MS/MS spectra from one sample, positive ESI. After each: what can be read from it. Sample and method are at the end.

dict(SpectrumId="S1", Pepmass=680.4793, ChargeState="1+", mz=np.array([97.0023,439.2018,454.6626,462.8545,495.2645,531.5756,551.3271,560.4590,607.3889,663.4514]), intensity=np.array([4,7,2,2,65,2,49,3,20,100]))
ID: [M+NH4]+ of C42H63O4P, probably Tris(2,4-di-tert-butylphenyl)phosphate, CC(C)(C)c1ccc(OP(=O)(Oc2ccc(C(C)(C)C)cc2C(C)(C)C)Oc2ccc(C(C)(C)C)cc2C(C)(C)C)c(C(C)(C)C)c1. Likely class: Organic phosphoric acids and derivatives. Confidence 0.72. Eluted at 1125 s.
Possible structures for C42H63O4P [M+NH4]+ (probability): Tris(2,4-di-tert-butylphenyl)phosphate, CC(C)(C)c1ccc(OP(=O)(Oc2ccc(C(C)(C)C)cc2C(C)(C)C)Oc2ccc(C(C)(C)C)cc2C(C)(C)C)c(C(C)(C)C)c1: 72%; tris(3,5-ditert-butylphenyl) phosphate, CC(C)(C)c1cc(OP(=O)(Oc2cc(C(C)(C)C)cc(C(C)(C)C)c2)Oc2cc(C(C)(C)C)cc(C(C)(C)C)c2)cc(C(C)(C)C)c1: 4%; not listed: 24%

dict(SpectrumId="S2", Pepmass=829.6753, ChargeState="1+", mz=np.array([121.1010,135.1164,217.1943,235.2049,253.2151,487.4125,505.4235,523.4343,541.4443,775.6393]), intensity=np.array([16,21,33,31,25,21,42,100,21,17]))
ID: Likely formula C48H92O10 ([M+H]+, ion C48H93O10+). A better scan would help confirm this. Confidence 0.77. Eluted at 1122 s.

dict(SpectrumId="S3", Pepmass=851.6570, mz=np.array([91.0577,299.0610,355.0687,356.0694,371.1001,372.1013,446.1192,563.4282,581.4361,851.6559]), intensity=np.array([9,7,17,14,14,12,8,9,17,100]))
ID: Ion formula probably C48H92NaO10+. This ion alone may not settle the call. Eluted at 1121 s.

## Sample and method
Sample origin: Solanum caavurana
MS platform: Q Exactive Plus
Preparation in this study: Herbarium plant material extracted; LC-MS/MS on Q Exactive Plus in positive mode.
Material: herbarium plant specimen
Method: positive mode, Q Exactive Plus
Study: RFA Herbarium Solanum samples 2018
MassIVE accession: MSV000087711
